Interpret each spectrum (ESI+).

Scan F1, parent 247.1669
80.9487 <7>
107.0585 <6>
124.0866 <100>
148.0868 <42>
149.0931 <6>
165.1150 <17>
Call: Tentative composition C12H19N6+. Confidence 0.74. It comes off at 12.1 min.
Peak assignments: 124.0866 = C6H10N3+ | 148.0868 = C8H10N3+

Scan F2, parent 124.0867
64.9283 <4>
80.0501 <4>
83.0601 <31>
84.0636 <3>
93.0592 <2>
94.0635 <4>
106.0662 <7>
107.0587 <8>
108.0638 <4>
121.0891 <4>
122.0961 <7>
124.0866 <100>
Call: Ion formula C6H10N3+; adduct and structure open. This scan alone may not settle the call. It comes off at 12.2 min.

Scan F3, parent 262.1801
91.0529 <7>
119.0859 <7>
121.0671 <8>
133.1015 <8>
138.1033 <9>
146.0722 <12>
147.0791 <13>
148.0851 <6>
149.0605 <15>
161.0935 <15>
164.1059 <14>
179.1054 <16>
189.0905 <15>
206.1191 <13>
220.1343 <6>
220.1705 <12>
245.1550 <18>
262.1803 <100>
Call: Ion formula C16H24NO2+; adduct and structure open. This scan alone may not settle the call. It comes off at 12.2 min.

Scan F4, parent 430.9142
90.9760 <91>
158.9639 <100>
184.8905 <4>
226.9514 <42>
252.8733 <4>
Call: Probably not a sample metabolite as such: salt cluster ion, C6H6O12Na7+. Confidence 0.84. It comes off at 12.2 min.

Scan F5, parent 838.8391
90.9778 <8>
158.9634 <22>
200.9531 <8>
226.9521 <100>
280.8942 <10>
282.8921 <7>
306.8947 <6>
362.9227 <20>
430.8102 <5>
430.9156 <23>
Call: Probably not a sample metabolite as such: salt cluster ion, C12H8O20F6Na11+. This scan alone may not settle the call. Confidence 0.88. It comes off at 12.2 min.

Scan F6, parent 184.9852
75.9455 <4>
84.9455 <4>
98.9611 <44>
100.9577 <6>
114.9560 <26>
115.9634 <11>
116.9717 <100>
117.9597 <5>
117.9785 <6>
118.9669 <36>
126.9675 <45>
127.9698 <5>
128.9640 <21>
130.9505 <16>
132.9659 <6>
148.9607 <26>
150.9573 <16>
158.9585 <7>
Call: Reads as inorganic or metal-containing ion. Confidence 0.80. It comes off at 12.3 min.

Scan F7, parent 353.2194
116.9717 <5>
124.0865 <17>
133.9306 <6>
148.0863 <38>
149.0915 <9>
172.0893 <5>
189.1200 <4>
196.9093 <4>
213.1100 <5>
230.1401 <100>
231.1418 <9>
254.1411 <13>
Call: Probably not a sample metabolite as such: magnesium adduct ion, MgC13H35N3O4S+. This scan alone may not settle the call. Confidence 0.69. It comes off at 12.3 min.

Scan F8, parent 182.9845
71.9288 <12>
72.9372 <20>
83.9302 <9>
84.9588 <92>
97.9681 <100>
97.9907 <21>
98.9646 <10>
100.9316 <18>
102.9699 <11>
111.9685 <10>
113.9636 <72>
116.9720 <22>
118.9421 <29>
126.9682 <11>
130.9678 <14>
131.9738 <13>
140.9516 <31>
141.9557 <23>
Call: Reads as inorganic or metal-containing ion. Confidence 0.80. It comes off at 12.4 min.

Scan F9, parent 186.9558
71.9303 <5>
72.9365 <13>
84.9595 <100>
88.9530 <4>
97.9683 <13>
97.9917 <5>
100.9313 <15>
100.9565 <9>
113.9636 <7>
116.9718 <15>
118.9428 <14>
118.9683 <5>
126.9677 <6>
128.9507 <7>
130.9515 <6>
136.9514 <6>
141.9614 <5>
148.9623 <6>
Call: Reads as inorganic or metal-containing ion. Confidence 0.80. It comes off at 12.5 min.

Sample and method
Sample origin: Acinonyx jubatus
Mass spectrometer: maXis
Study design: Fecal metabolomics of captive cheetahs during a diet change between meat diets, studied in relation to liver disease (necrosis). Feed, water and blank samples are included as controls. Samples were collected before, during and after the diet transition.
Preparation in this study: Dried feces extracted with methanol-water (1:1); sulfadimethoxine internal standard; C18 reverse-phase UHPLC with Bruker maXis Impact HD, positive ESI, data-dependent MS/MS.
Material: feces
Time: Pre-transition
Method: C18 positive ESI maXis
Health: healthy
Treatment: diet change to new meat diet
Project: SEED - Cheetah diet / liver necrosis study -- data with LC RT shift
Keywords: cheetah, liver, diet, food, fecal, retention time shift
